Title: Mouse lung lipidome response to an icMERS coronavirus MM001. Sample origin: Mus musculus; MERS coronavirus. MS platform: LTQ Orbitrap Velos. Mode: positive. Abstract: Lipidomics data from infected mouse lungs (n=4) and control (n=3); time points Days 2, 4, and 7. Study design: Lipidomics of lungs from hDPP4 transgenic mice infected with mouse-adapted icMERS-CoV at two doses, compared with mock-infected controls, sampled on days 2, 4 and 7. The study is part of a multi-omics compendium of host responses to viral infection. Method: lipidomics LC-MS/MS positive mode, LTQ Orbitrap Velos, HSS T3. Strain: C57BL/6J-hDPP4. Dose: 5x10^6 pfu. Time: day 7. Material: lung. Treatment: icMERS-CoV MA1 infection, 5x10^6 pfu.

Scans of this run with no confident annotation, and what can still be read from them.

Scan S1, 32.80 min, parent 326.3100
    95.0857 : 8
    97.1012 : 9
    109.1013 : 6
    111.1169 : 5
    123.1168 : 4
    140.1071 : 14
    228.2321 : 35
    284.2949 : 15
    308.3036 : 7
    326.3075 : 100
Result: Low-mass fragments fit 123.1168 C9H15+, 111.1169 C8H15+, 109.1013 C8H13+, 97.1012 C7H13+, 95.0857 C7H11+.

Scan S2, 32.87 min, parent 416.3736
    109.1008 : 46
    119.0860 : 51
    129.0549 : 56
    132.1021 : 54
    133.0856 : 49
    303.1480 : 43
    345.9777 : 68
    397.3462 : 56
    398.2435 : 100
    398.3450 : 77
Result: Best ion formula, uncertain: C24H50NO4+. A better scan would help confirm this.

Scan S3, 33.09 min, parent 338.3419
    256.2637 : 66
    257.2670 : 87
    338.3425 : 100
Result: C22H44NO+; most likely C22H43NO as [M+H]+. No structure assigned.

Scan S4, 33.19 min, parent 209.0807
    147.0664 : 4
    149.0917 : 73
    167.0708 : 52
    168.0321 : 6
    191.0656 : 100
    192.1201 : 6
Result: Best ion formula, uncertain: C11H13O4+. Some main peaks are unassigned, so the spectrum may be mixed.

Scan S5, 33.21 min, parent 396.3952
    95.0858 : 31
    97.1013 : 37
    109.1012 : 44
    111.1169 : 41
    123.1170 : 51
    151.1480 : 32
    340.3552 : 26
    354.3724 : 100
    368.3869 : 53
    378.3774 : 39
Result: Low-mass fragments fit 151.1480 C11H19+, 123.1170 C9H15+, 111.1169 C8H15+, 109.1012 C8H13+, 97.1013 C7H13+, 95.0858 C7H11+. Candidate ion formulas, none certain: C24H50N3O+ (score 0.15, explains 68%).

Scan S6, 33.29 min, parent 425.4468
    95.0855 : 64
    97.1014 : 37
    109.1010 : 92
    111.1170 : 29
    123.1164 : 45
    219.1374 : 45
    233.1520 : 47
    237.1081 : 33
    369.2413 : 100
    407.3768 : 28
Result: Low-mass fragments fit 123.1164 C9H15+, 111.1170 C8H15+, 109.1010 C8H13+, 97.1014 C7H13+, 95.0855 C7H11+.

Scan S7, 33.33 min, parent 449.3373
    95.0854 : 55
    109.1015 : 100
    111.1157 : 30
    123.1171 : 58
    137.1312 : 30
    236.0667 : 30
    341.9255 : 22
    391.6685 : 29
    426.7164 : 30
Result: Low-mass fragments fit 123.1171 C9H15+, 111.1157 C8H15+, 109.1015 C8H13+, 95.0854 C7H11+. Candidate ion formulas, none certain: C24H50O5P+ (score 0.11, explains 63%).

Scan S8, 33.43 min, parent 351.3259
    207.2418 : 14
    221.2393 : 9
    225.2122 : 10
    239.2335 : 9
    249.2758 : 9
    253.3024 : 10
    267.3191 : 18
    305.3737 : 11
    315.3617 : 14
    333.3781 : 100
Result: Ion formula C23H43O2+; adduct and structure open. A better scan would help confirm this. Some main peaks are unassigned, so the spectrum may be mixed.

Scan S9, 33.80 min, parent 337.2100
    95.0856 : 89 C7H11+
    97.1013 : 54 C7H13+
    99.0807 : 23 C6H11O+
    109.1013 : 100 C8H13+
    111.1170 : 45 C8H15+
    123.1168 : 74 C9H15+
    137.1324 : 42 C10H17+
    151.1481 : 41 C11H19+
    319.2983 : 46
    320.3036 : 21
Result: Best ion formula, uncertain: C18H29N2O4+. The call may need more than this one scan. Estimated probability 0.70.

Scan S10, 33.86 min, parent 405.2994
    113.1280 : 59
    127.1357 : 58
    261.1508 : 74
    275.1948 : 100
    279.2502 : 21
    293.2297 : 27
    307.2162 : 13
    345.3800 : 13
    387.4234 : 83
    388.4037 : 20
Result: Ion formula C25H41O4+; adduct and structure open. A better scan would help confirm this. Some main peaks are unassigned, so the spectrum may be mixed.

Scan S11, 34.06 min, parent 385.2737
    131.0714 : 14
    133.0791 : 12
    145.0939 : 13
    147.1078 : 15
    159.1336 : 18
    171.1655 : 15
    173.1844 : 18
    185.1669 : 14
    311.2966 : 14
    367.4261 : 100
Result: Ion formula C25H37O3+; adduct and structure open. A better scan would help confirm this. Some main peaks are unassigned, so the spectrum may be mixed.

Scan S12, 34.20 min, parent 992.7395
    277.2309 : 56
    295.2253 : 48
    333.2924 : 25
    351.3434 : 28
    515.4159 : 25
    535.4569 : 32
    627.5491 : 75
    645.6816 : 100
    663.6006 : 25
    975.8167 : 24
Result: Best ion formula, uncertain: C57H102NO12+.

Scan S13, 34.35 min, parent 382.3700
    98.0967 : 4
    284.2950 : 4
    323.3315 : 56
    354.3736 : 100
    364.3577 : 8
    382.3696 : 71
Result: Candidate ion formulas, none certain: C24H48NO2+ (score 0.87, explains 100%). If right, neutral C24H47NO2, [M+H]+. Assuming C24H48NO2+: peaks explained: 364.3577 C24H46NO+, 354.3736 C23H48NO+, 323.3315 C22H43O+.

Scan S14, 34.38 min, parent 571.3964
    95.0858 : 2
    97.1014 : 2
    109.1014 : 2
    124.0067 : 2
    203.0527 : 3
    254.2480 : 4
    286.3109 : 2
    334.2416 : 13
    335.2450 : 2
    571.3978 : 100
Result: Low-mass fragments fit 109.1014 C8H13+, 97.1014 C7H13+, 95.0858 C7H11+.

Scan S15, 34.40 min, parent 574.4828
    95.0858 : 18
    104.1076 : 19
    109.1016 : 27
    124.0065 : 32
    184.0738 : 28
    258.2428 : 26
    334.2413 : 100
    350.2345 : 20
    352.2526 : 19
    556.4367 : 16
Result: Low-mass fragments fit 109.1016 C8H13+, 104.1076 C5H14NO+, 95.0858 C7H11+.

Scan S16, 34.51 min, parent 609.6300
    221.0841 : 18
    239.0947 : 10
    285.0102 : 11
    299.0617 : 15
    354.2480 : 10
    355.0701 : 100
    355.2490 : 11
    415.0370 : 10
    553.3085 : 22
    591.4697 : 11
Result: Likely siloxane background ion. Estimated probability 0.95.

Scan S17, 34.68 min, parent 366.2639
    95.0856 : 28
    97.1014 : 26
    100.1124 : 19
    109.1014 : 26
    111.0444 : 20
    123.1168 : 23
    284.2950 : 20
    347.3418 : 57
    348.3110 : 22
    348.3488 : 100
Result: Low-mass fragments fit 123.1168 C9H15+, 109.1014 C8H13+, 100.1124 C6H14N+, 97.1014 C7H13+, 95.0856 C7H11+.

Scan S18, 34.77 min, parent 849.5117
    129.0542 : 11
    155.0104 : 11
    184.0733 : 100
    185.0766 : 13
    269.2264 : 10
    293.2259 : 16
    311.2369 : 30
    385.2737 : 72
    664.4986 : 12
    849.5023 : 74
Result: No annotation.

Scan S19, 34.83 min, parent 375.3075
    207.1167 : 67 C16H15+
    263.1793 : 25 C20H23+
    319.2418 : 7 C24H31+ (C4H8 lost)
    360.2809 : 6
    375.3040 : 100 C28H39+ precursor
Result: Best ion formula, uncertain: C28H39+. Estimated probability 0.75.

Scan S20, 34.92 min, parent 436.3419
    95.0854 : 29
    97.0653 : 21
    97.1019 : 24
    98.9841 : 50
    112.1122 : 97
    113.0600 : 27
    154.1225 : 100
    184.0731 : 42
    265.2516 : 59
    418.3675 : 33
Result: Candidate ion formulas, none certain: C26H46NO4+ (score 0.57, explains 77%). Assuming C26H46NO4+: peaks explained: 265.2516 C18H33O+, 154.1225 C9H16NO+, 113.0600 C6H9O2+, 112.1122 C7H14N+, 97.1019 C7H13+, 97.0653 C6H9O+, 95.0854 C7H11+.

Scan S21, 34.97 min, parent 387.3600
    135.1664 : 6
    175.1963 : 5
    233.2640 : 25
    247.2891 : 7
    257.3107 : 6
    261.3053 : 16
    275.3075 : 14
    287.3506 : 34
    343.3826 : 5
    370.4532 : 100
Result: Ion formula C27H47O+; adduct and structure open. A better scan would help confirm this. Some main peaks are unassigned, so the spectrum may be mixed.

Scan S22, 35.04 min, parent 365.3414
    95.0857 : 68 C7H11+
    97.1013 : 26 C7H13+
    109.1013 : 82 C8H13+
    113.0598 : 89 C6H9O2+
    123.0806 : 31 C8H11O+
    123.1169 : 78 C9H15+
    137.0961 : 26 C9H13O+
    137.1323 : 53 C10H17+
    151.1483 : 32 C11H19+
    347.3424 : 100
Result: C24H45O2+; most likely C24H44O2 as [M+H]+. No structure assigned. Estimated probability 0.89.

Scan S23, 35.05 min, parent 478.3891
    95.0857 : 5 C7H11+
    109.1012 : 6 C8H13+
    123.1170 : 6 C9H15+
    167.9932 : 8
    179.1064 : 16 C11H15O2+
    282.3154 : 4
    300.3261 : 100 C19H42NO+
    460.4172 : 4
Result: Best ion formula, uncertain: C29H52NO4+. Estimated probability 0.68.

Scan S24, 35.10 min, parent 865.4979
    119.0855 : 9 C9H11+
    120.9661 : 60
    184.0732 : 26 C9H12O4+•
    195.0028 : 16 C3H9NaO6P+
    361.2739 : 53
    383.2557 : 62
    385.2737 : 82
    407.2555 : 100
    481.2324 : 66
    505.2319 : 79
Result: Best ion formula, uncertain: C48H75NaO10P+.

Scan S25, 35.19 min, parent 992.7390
    91.0546 : 29 C7H7+
    93.0700 : 41 C7H9+
    95.0856 : 70 C7H11+
    107.0857 : 26 C8H11+
    109.1010 : 33 C8H13+
    121.1011 : 57 C9H13+
    139.1116 : 34 C9H15O+
    165.1271 : 29 C11H17O+
    277.2159 : 100 C18H29O2+
    295.2256 : 38 C18H31O3+
Result: Best ion formula, uncertain: C57H102NO12+.

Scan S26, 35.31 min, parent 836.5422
    184.0732 : 100 C5H15NO4P+
    185.0781 : 3
    207.9980 : 6
    341.3055 : 6 C21H41O3+
    651.5295 : 14
    653.4741 : 19
    653.5977 : 4
    695.4840 : 3
    777.4650 : 9 C43H70O10P+ (C3H9N lost)
Result: Tentatively CCCc1oc(CCCCCCCCC(=O)OCC(COP(=O)([O-])OCC[N+](C)(C)C)OC(=O)CCCC=CCC=CCC=CCC=CCCCCCO)c(C)c1C or a related isomer (C46H78NO10P, [M+H]+). Class: Glycerophospholipids. Estimated probability 0.51.

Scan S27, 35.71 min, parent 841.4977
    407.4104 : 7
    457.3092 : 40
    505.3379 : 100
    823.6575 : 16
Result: Best ion formula, uncertain: C46H75NaO10P+. A better scan would help confirm this.

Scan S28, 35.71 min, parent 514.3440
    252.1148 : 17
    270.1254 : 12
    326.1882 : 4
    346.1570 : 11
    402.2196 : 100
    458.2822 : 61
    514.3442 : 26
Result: Mass differences fit C4H8 to 458.2822. Candidate ion formulas, none certain: C31H49NO3P+ (score 0.14, explains 100%).

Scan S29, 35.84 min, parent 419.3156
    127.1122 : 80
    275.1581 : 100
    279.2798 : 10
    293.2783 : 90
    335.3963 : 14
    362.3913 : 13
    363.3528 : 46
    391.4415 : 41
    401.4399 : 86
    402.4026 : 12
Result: Best ion formula, uncertain: C26H43O4+. A better scan would help confirm this. Some main peaks are unassigned, so the spectrum may be mixed.

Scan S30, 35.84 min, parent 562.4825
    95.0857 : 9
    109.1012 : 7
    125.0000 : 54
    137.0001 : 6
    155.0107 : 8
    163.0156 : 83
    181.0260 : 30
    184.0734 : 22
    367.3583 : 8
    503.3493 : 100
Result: Low-mass fragments fit 109.1012 C8H13+, 95.0857 C7H11+.

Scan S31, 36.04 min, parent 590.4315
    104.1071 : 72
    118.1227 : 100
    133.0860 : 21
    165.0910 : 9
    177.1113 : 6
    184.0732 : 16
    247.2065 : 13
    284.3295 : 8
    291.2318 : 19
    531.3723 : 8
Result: Low-mass fragments fit 118.1227 C6H16NO+, 104.1071 C5H14NO+.

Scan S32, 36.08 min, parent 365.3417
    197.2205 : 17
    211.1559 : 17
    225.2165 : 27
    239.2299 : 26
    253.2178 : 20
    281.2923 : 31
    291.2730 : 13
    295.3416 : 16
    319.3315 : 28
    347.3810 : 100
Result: Ion formula C24H45O2+; adduct and structure open. A better scan would help confirm this. Some main peaks are unassigned, so the spectrum may be mixed.

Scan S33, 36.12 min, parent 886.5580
    104.1069 : 3
    125.0010 : 3
    184.0733 : 100 C5H15NO4P+
    284.3294 : 5 C19H42N+
    485.2053 : 16
    509.2056 : 19
    703.4915 : 5
Result: Probably PC 42:10;O2, C50H80NO10P, as [M+H]+. Estimated probability 0.73.

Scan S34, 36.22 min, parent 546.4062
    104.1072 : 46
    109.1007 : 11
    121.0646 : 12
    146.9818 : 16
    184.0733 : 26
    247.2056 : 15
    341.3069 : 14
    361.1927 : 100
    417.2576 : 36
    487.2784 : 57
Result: Low-mass fragments fit 104.1072 C5H14NO+.
